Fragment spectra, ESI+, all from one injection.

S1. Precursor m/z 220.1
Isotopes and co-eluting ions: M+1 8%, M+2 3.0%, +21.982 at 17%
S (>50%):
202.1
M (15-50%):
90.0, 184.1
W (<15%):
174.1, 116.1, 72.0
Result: Tentative composition C9H18NO5+. This spectrum alone may not be enough to confirm it. tR 925 s. CE 35.

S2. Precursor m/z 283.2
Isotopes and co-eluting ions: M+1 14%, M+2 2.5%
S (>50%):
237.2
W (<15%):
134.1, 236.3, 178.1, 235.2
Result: Tentative composition C15H23O5+. This spectrum alone may not be enough to confirm it. tR 925 s. CE 35.

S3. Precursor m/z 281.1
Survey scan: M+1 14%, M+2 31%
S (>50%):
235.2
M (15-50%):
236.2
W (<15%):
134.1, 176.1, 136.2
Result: Tentative composition C14H21N2O4+. This spectrum alone may not be enough to confirm it. tR 928 s. CE 35.

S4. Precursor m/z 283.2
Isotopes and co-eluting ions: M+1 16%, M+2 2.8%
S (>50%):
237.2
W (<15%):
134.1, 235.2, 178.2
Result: Tentative composition C15H23O5+. This spectrum alone may not be enough to confirm it. tR 928 s. CE 35.

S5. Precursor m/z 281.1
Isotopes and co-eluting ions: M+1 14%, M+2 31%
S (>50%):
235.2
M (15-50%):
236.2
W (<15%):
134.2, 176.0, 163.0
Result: Tentative composition C14H21N2O4+. This spectrum alone may not be enough to confirm it. tR 930 s. CE 35.

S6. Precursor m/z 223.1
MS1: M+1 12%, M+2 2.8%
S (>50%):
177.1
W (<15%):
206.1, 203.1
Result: Tentative composition C12H15O4+. This spectrum alone may not be enough to confirm it. tR 930 s. CE 35.

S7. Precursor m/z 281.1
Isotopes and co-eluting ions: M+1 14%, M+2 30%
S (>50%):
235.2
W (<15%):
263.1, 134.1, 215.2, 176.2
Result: Tentative composition C14H21N2O4+. This spectrum alone may not be enough to confirm it. tR 933 s. CE 35.

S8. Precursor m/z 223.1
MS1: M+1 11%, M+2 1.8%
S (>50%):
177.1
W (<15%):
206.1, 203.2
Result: Tentative composition C12H15O4+. This spectrum alone may not be enough to confirm it. tR 933 s. CE 35.

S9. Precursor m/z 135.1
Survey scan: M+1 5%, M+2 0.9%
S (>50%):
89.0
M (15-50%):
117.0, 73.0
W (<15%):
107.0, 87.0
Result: Tentative composition C6H15O3+. This spectrum alone may not be enough to confirm it. tR 949 s. CE 35.

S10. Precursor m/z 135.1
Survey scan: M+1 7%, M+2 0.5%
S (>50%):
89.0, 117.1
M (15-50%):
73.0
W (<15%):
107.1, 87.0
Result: Tentative composition C6H15O3+. This spectrum alone may not be enough to confirm it. tR 952 s. CE 35.

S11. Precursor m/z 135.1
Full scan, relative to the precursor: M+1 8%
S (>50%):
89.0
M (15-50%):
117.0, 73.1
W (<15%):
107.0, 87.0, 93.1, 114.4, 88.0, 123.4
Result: Tentative composition C6H15O3+. This spectrum alone may not be enough to confirm it. tR 954 s. CE 35.

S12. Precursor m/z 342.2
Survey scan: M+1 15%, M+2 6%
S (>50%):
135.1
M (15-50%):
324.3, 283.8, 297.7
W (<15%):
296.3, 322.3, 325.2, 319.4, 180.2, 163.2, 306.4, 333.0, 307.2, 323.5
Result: Tentative composition C14H32NO8+. This spectrum alone may not be enough to confirm it. tR 957 s. CE 35.

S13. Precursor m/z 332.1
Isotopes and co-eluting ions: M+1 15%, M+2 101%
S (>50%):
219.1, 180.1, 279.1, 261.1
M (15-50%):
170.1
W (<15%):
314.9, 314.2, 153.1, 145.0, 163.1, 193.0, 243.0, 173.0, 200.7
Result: Tentative composition C14H22NO8+. This spectrum alone may not be enough to confirm it. tR 960 s. CE 35.

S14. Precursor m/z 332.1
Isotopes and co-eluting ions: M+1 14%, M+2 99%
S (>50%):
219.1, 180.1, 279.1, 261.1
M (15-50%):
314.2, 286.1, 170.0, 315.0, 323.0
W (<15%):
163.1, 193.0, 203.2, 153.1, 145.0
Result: Tentative composition C14H22NO8+. This spectrum alone may not be enough to confirm it. Estimated probability 0.80. tR 963 s. CE 35.

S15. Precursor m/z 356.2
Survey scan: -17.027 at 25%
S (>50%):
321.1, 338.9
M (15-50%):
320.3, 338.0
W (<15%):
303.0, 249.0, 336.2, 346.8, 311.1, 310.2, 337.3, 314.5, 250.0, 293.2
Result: Tentative composition C13H26NO10+. This spectrum alone may not be enough to confirm it. tR 975 s. CE 35.

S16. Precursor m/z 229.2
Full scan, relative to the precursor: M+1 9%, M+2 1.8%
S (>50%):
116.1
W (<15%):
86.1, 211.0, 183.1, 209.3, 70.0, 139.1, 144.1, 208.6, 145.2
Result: Tentative composition C11H21N2O3+. This spectrum alone may not be enough to confirm it. tR 981 s. CE 35.

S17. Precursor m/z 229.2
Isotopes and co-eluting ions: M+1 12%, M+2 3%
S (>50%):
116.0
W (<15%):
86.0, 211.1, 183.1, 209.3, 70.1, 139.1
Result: Tentative composition C11H21N2O3+. This spectrum alone may not be enough to confirm it. tR 983 s. CE 35.

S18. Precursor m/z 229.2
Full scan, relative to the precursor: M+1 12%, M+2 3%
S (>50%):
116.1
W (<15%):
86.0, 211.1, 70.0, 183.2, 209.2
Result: Tentative composition C11H21N2O3+. This spectrum alone may not be enough to confirm it. Estimated probability 0.69. tR 988 s. CE 35.
Chance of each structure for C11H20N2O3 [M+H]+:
H-Ile-Pro-OH, CCC(C)C(N)C(=O)N1CCCC1C(=O)O, p=0.13
Leucylproline, CC(C)CC(N)C(=O)N1CCCC1C(=O)O, p=0.09
none of these, p=0.78

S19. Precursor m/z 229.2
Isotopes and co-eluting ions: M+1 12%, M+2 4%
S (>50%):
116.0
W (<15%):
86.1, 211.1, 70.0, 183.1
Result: Tentative composition C11H21N2O3+. This spectrum alone may not be enough to confirm it. tR 990 s. CE 35.

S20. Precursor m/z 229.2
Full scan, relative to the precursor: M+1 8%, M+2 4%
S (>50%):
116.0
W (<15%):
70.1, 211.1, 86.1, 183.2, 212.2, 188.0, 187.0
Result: Tentative composition C11H21N2O3+. This spectrum alone may not be enough to confirm it. tR 992 s. CE 35.

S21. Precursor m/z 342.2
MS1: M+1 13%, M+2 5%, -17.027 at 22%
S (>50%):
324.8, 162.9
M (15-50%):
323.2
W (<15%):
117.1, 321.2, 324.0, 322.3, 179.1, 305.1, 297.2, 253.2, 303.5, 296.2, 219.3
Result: Tentative composition C13H28NO9+. This spectrum alone may not be enough to confirm it. tR 999 s. CE 35.

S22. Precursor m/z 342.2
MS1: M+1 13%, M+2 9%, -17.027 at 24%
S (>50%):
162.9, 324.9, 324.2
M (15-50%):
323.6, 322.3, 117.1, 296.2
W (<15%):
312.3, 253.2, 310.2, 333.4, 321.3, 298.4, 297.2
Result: Tentative composition C13H28NO9+. This spectrum alone may not be enough to confirm it. tR 1002 s. CE 35.

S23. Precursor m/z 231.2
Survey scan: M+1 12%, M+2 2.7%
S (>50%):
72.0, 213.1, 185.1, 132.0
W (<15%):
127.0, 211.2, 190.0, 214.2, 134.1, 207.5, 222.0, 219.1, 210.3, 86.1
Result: Tentative composition C11H23N2O3+. This spectrum alone may not be enough to confirm it. tR 1002 s. CE 35.

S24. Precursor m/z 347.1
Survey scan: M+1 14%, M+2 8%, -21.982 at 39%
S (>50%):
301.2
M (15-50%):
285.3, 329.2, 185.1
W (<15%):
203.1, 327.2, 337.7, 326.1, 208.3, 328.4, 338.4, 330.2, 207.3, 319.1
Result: Tentative composition C13H24NaO9+. This spectrum alone may not be enough to confirm it. tR 1003 s. CE 35.

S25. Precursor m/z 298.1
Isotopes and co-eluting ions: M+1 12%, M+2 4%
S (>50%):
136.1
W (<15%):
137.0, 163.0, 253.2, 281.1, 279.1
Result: Tentative composition C11H16N5O3S+. This spectrum alone may not be enough to confirm it. Estimated probability 0.80. tR 1003 s. CE 35.
Chance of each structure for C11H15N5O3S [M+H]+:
5'-methylthioadenosine, CSCC1OC(n2cnc3c(N)ncnc32)C(O)C1O, p=0.53
none of these, p=0.47

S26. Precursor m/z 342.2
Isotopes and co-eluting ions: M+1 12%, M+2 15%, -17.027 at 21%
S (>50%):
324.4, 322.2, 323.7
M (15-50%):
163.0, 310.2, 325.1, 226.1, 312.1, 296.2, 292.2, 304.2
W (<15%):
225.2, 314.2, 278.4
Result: Tentative composition C13H28NO9+. This spectrum alone may not be enough to confirm it. tR 1005 s. CE 35.

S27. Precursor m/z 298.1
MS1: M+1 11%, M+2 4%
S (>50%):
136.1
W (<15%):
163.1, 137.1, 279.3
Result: Tentative composition C11H16N5O3S+. This spectrum alone may not be enough to confirm it. Estimated probability 0.80. tR 1008 s. CE 35.
Chance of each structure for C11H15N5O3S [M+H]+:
5'-methylthioadenosine, CSCC1OC(n2cnc3c(N)ncnc32)C(O)C1O, p=0.53
none of these, p=0.47

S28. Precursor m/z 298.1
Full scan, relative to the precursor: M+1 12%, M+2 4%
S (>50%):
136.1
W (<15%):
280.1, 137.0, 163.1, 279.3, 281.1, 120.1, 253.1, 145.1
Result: Tentative composition C11H16N5O3S+. This spectrum alone may not be enough to confirm it. Estimated probability 0.80. tR 1010 s. CE 35.
Chance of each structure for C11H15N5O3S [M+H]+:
5'-methylthioadenosine, CSCC1OC(n2cnc3c(N)ncnc32)C(O)C1O, p=0.53
none of these, p=0.47

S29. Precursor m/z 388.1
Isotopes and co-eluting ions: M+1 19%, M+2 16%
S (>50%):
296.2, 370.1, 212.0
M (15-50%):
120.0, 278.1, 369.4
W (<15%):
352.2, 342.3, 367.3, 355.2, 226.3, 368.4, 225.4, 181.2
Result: Tentative composition C17H18N5O6+. This spectrum alone may not be enough to confirm it. tR 1010 s. CE 35.

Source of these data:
Listed for the study as a whole: Medicago truncatula, blank sample
Acquired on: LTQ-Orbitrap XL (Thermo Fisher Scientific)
This injection: treatment: 18O-labeled; tissue: shoot; organism: Medicago truncatula
Dataset: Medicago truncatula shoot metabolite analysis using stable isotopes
